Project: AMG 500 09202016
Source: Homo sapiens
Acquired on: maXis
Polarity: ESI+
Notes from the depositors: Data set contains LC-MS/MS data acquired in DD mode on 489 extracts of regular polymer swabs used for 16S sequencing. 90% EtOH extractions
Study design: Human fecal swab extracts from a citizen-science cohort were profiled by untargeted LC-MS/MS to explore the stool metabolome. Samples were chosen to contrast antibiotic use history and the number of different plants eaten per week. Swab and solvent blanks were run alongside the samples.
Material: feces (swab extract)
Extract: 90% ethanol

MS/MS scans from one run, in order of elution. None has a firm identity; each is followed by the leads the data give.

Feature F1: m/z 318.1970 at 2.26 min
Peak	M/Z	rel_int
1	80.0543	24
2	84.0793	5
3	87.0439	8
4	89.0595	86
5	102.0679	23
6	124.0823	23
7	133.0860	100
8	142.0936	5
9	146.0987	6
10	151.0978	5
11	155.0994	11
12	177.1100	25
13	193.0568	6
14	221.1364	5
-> Small ions: 89.0595 C4H9O2+, 87.0439 C4H7O2+. Commonly read as 89.0595 (polyethylene glycol unit), though other structures fit. No formula scored well. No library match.

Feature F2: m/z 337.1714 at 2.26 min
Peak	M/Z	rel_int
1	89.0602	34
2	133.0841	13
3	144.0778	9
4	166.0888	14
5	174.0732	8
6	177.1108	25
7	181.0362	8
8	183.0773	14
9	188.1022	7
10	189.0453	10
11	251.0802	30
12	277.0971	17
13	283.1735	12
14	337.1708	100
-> Small ions: 89.0602 C4H9O2+. Commonly read as 89.0602 (polyethylene glycol unit), though other structures fit. No formula scored well. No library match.

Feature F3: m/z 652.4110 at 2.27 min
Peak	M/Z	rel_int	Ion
1	87.0434	19	C4H7O2+
2	89.0593	100	C4H9O2+ (*CCOCCO)
3	90.0633	7
4	103.0385	13	C4H7O3+
5	133.0846	76
6	175.0951	11	C8H15O4+
7	177.1116	60	C8H17O4+ (*CCOCCOCCOCCO)
8	221.1388	30	C10H21O5+ (*CCOCCOCCOCCOCCO)
9	309.1848	9	C21H25O2+
10	371.2292	10	C16H35O9+ (*OCCOCCOCCOCCOCCOCCOCCOCCO)
11	591.3625	11
12	635.3859	99	C28H59O15+ loss of NH3
13	636.3869	30
14	652.4103	89	C28H62NO15+ (precursor)
-> [M+NH4]+ of C28H58O15, probably HO-PEG14-OH, OCCOCCOCCOCCOCCOCCOCCOCCOCCOCCOCCOCCOCCOCCO. Confidence 0.84.
Structure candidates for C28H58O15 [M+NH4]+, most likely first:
HO-PEG14-OH, OCCOCCOCCOCCOCCOCCOCCOCCOCCOCCOCCOCCOCCOCCO (84%)
something else (16%)

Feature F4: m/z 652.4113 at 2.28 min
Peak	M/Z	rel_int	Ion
1	87.0435	20	C4H7O2+
2	89.0586	62	C4H9O2+ (*CCOCCO)
3	103.0391	17	C4H7O3+
4	131.0668	7
5	133.0845	100
6	175.0945	11
7	177.1116	46	C8H17O4+ (*CCOCCOCCOCCO)
8	221.1360	20
9	265.1628	10	C12H25O6+ (*CCOCCOCCOCCOCCOCCO)
10	309.1855	9	C21H25O2+
11	353.2189	9
12	635.3873	86	C28H59O15+ loss of NH3
13	636.3901	32
14	652.4095	77	C28H62NO15+ (precursor)
-> [M+NH4]+ of C28H58O15, probably HO-PEG14-OH, OCCOCCOCCOCCOCCOCCOCCOCCOCCOCCOCCOCCOCCOCCO. Confidence 0.83.
Structure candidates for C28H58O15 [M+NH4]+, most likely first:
HO-PEG14-OH, OCCOCCOCCOCCOCCOCCOCCOCCOCCOCCOCCOCCOCCOCCO (83%)
something else (17%)

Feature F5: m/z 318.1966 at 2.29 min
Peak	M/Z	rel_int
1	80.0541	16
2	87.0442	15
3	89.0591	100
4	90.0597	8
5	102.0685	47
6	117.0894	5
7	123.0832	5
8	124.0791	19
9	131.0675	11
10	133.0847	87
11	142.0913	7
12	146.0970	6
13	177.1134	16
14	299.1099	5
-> Small ions: 146.0970 C10H12N+, 89.0591 C4H9O2+, 87.0442 C4H7O2+. Commonly read as 89.0591 (polyethylene glycol unit), though other structures fit. No formula scored well. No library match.

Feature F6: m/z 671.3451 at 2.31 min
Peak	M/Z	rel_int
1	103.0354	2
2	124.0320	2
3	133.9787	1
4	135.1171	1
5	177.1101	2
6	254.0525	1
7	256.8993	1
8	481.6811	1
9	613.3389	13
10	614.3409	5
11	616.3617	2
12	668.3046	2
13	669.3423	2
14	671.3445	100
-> Small ions: 135.1171 C10H15+. No formula scored well. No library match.

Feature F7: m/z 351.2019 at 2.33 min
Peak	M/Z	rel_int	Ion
1	87.0430	10	C4H7O2+
2	89.0595	100	C4H9O2+
3	124.0793	6
4	133.0855	79	C6H13O3+
5	144.0786	46
6	166.0897	14
7	177.1135	15
8	178.1135	11
9	188.1049	11
10	199.0835	7
11	228.1172	7
12	246.9969	9
13	283.1640	6
14	286.1194	6
-> Best ion formula, uncertain: C16H31O8+. A better scan would help confirm this. Confidence 0.70.
Structure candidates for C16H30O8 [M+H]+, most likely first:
OCCOCCOCCOCC#CCOCCOCCOCCO (6%)
C#COCCOCCOCCOCCOCCOCCOCCO (4%)
something else (90%)

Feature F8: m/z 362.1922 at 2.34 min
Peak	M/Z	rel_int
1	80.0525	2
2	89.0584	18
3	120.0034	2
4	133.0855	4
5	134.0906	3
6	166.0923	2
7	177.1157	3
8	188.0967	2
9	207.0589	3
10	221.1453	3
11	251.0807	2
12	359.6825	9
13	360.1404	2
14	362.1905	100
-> Best ion formula, uncertain: C18H29NNaO5+. Another ion of the same compound would help confirm this.

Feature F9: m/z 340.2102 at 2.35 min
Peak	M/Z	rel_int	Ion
1	80.0545	14
2	87.0432	6	C4H7O2+
3	89.0591	100
4	90.0629	6
5	102.0669	25
6	111.0741	7
7	124.0804	17
8	133.0852	61
9	142.0917	3
10	146.0944	9
11	155.1006	8
12	168.1064	4
13	177.1114	30
14	221.1354	5
-> Best ion formula, uncertain: C18H30NO5+. A better scan would help confirm this. Confidence 0.65.

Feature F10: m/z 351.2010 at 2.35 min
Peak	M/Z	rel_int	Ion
1	80.0515	6
2	89.0594	100	C4H9O2+
3	102.0678	9
4	133.0868	60
5	144.0787	39
6	166.0891	35
7	175.0925	6
8	177.1115	29	C8H17O4+
9	178.1107	8
10	188.1006	10
11	221.1376	10	C10H21O5+
12	283.1758	7	C12H27O7+ loss of C4H4O
13	284.1799	6
14	331.1794	8
-> Best ion formula, uncertain: C16H31O8+. A better scan would help confirm this. Confidence 0.70.
Structure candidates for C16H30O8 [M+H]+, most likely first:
OCCOCCOCCOCC#CCOCCOCCOCCO (6%)
C#COCCOCCOCCOCCOCCOCCOCCO (4%)
something else (90%)

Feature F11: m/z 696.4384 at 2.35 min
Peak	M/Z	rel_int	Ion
1	87.0431	9	C4H7O2+
2	89.0589	69	C4H9O2+ (*CCOCCO)
3	90.0637	6
4	103.0385	13	C4H7O3+
5	131.0704	9	C6H11O3+
6	133.0855	68	C6H13O3+ (*CCOCCOCCO)
7	177.1133	47
8	178.1134	6
9	265.1624	9
10	309.1914	5	C14H29O7+ (*CCOCCOCCOCCOCCOCCOCCO)
11	353.2187	5
12	679.4120	75	C30H63O16+ loss of NH3
13	680.4127	15
14	696.4349	100	C30H66NO16+ (precursor)
-> [M+NH4]+ of C30H62O16, probably HO-PEG15-OH, OCCOCCOCCOCCOCCOCCOCCOCCOCCOCCOCCOCCOCCOCCOCCO. Confidence 0.74.
Structure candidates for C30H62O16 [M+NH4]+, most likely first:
HO-PEG15-OH, OCCOCCOCCOCCOCCOCCOCCOCCOCCOCCOCCOCCOCCOCCOCCO (74%)
something else (26%)

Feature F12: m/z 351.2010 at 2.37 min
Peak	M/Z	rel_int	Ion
1	89.0591	100	C4H9O2+
2	90.0631	10
3	102.0698	6
4	107.0692	8	C4H11O3+
5	123.1202	7
6	133.0853	51	C6H13O3+
7	144.0771	25
8	166.0923	18
9	177.1111	36	C8H17O4+
10	222.1528	4
11	265.1696	8
12	271.0874	4
13	283.1736	17	C12H27O7+ loss of C4H4O
14	349.1803	11
-> C16H31O8+; most likely C16H30O8 as [M+H]+. No structure assigned. Confidence 0.76.

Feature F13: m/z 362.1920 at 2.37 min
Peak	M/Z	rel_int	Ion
1	80.0539	2
2	89.0591	12
3	117.0901	2	C6H13O2+
4	133.0852	9
5	144.0760	1
6	174.0734	2	C5H13NNaO4+
7	177.1140	3
8	221.1303	1
9	233.0717	2
10	252.0789	1
11	297.0774	1
12	359.6836	3
13	360.1831	4
14	362.1921	100	C18H29NNaO5+ (precursor)
-> Best ion formula, uncertain: C18H29NNaO5+. Another ion of the same compound would help confirm this. Confidence 0.58.

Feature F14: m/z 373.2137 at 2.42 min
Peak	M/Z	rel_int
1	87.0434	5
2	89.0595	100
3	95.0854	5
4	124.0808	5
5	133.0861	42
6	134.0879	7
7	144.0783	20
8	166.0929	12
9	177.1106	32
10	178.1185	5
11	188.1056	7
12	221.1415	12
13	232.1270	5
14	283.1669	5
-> Likely magnesium adduct ion: MgC11H33N4O8+. Confidence 0.58.

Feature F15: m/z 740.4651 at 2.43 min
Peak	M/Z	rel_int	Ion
1	87.0419	7
2	89.0592	50	C4H9O2+
3	131.0700	14	C6H11O3+
4	133.0866	100	C6H13O3+
5	134.0894	9
6	175.0975	15
7	177.1097	36
8	221.1397	11	C13H19NO2+•
9	371.2281	9	C16H35O9+
10	397.2408	14	C18H37O9+
11	723.4385	64	C32H67O17+ loss of NH3
12	724.4387	26
13	725.4382	10
14	740.4683	81	C32H70NO17+ (precursor)
-> [M+NH4]+ of C32H66O17; best candidate, uncertain: HO-PEG16-OH, OCCOCCOCCOCCOCCOCCOCCOCCOCCOCCOCCOCCOCCOCCOCCOCCO. Confidence 0.65.
Structure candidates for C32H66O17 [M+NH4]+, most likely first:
HO-PEG16-OH, OCCOCCOCCOCCOCCOCCOCCOCCOCCOCCOCCOCCOCCOCCOCCOCCO (65%)
something else (35%)

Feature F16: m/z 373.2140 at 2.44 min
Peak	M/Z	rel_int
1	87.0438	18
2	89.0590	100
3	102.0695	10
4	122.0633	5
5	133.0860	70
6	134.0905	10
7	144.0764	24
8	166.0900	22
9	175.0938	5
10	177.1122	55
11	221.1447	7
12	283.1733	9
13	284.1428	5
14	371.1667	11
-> Likely magnesium adduct ion: MgC17H35NO4S+. Confidence 0.54.

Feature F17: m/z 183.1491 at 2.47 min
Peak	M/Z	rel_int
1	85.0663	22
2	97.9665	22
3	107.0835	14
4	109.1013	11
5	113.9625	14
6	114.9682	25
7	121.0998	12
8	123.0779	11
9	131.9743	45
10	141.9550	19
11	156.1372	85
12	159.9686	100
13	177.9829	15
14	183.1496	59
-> C10H19N2O+; most likely C10H18N2O as [M+H]+. No structure assigned. Some main peaks are unassigned, so the spectrum may be mixed.

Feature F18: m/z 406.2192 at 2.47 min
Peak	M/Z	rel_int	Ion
1	80.0530	12
2	87.0437	8	C4H7O2+
3	89.0593	67	C4H9O2+
4	102.0669	20
5	103.0356	5
6	124.0797	9
7	131.0711	8	C6H11O3+
8	133.0847	49	C6H13O3+
9	146.0937	6	C8H13NNa+
10	155.0998	10
11	177.1121	16	C8H17O4+
12	403.7156	9
13	404.2089	8
14	406.2165	100	C20H33NNaO6+ (precursor)
-> Best ion formula, uncertain: C20H33NNaO6+. Another ion of the same compound would help confirm this. Confidence 0.55.

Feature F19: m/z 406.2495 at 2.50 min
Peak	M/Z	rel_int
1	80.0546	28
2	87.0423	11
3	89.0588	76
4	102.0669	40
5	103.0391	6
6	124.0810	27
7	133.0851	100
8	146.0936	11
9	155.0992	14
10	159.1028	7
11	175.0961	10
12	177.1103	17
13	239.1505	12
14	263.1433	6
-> Small ions: 103.0391 C4H7O3+, 89.0588 C4H9O2+. Commonly read as 89.0588 (polyethylene glycol unit), though other structures fit. No formula scored well. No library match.

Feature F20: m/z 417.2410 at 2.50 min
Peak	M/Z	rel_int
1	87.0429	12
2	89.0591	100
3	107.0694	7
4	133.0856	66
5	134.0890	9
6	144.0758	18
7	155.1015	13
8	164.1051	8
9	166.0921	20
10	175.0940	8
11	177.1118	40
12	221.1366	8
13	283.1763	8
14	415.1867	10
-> Small ions: 144.0758 C5H10N3O2+, 107.0694 C4H11O3+, 89.0591 C4H9O2+, 87.0429 C4H7O2+. Commonly read as 89.0591 (polyethylene glycol unit), though other structures fit. No formula scored well. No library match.

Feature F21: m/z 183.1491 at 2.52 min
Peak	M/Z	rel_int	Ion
1	93.0680	3
2	97.9675	9
3	109.1021	8
4	113.9625	24
5	114.9595	6
6	115.9787	4
7	119.0460	6
8	135.9488	3
9	141.9520	12
10	156.1381	100	C9H18NO+ loss of HCN
11	157.1457	6
12	159.9690	34
13	160.9659	5
14	177.9724	15
-> C10H19N2O+; most likely C10H18N2O as [M+H]+. No structure assigned. Confidence 0.88.

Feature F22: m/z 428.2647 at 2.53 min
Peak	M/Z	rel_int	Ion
1	80.0537	30
2	87.0431	12	C4H7O2+
3	89.0597	100	C4H9O2+
4	102.0680	17
5	111.0734	6
6	124.0774	14
7	133.0855	85	C6H13O3+
8	144.0792	9
9	146.0919	6
10	147.0465	5
11	155.0975	19
12	156.1089	7
13	164.1053	6
14	177.1118	21	C8H17O4+
-> Best ion formula, uncertain: C22H38NO7+. A better scan would help confirm this. Confidence 0.79.

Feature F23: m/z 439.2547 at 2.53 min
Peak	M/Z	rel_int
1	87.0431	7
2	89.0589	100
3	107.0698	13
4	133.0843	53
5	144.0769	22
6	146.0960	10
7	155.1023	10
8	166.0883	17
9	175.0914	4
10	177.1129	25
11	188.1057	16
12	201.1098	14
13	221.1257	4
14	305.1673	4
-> Small ions: 146.0960 C10H12N+, 107.0698 C4H11O3+, 89.0589 C4H9O2+, 87.0431 C4H7O2+. Commonly read as 89.0589 (polyethylene glycol unit), though other structures fit. No formula scored well. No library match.

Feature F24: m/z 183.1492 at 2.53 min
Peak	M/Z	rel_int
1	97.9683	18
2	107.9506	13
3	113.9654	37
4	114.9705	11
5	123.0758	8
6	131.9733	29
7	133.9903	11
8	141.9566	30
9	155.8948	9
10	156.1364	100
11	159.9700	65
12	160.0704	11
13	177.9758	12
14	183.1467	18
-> The ion is C10H19N2O+. A better scan would help confirm this. Some main peaks are unassigned, so the spectrum may be mixed.

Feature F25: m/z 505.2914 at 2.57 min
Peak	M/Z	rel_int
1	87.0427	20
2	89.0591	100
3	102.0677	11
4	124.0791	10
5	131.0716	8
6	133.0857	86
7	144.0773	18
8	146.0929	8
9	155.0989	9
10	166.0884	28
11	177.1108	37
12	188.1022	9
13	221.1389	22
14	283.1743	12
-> Small ions: 89.0591 C4H9O2+. Commonly read as 89.0591 (polyethylene glycol unit), though other structures fit. No formula scored well. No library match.

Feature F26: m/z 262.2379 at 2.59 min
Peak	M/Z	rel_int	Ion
1	81.0698	1
2	88.0753	6	C4H10NO+
3	95.0852	1
4	102.0881	1
5	125.1400	1
6	141.0877	1
7	183.0745	1
8	200.2001	26	C12H26NO+ loss of C2H6O2
9	201.1998	2
10	243.0804	1
11	244.2270	1	C14H30NO2+ loss of H2O
12	249.8119	1
13	253.1080	1
14	262.2372	100	C14H32NO3+ (precursor)
-> [M+H]+ of C14H31NO3; best candidate, uncertain: 2-[2-(2-hydroxyethoxy)ethyl-octylamino]ethanol, CCCCCCCCN(CCO)CCOCCO. Confidence 0.56.
Structure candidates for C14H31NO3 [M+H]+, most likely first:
2-[2-(2-hydroxyethoxy)ethyl-octylamino]ethanol, CCCCCCCCN(CCO)CCOCCO (56%)
something else (44%)

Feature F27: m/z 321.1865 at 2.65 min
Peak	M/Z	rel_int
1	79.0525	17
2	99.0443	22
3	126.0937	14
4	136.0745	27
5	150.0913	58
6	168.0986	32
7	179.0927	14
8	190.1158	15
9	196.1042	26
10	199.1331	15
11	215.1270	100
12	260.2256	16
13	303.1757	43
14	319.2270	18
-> Mass differences fit H2O to 303.1757. Small ions: 99.0443 C5H7O2+. No formula scored well. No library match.

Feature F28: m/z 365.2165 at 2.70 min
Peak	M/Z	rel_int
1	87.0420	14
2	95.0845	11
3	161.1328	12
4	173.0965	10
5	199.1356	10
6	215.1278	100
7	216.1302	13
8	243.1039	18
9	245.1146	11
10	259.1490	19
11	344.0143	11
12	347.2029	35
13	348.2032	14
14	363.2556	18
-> Best ion formula, uncertain: C17H33O8+.

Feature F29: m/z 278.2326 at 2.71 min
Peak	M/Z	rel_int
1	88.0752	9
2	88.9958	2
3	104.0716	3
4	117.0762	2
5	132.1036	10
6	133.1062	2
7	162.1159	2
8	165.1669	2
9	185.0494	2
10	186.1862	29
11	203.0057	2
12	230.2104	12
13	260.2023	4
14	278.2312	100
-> The ion is C14H32NO4+. A better scan would help confirm this.
